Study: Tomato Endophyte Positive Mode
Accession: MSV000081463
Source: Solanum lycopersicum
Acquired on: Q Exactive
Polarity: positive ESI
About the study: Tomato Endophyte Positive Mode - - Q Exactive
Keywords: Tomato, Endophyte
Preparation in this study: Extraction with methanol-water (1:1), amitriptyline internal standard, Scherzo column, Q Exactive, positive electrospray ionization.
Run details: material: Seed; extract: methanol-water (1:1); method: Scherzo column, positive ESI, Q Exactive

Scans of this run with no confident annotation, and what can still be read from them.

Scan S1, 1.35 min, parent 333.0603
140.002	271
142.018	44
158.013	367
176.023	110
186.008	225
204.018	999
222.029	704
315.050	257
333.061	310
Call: Reads as metal adduct ion.

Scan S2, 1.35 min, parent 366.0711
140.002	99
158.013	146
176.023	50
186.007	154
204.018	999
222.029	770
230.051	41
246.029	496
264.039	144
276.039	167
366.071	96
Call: Reads as metal adduct ion.

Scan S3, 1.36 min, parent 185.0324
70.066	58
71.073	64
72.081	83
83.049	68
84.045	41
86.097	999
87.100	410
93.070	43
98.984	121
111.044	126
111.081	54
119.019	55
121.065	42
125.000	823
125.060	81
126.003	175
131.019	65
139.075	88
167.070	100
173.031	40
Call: Composition C5H10KN2O3+; not identified further. Another ion of the same compound would help confirm this.
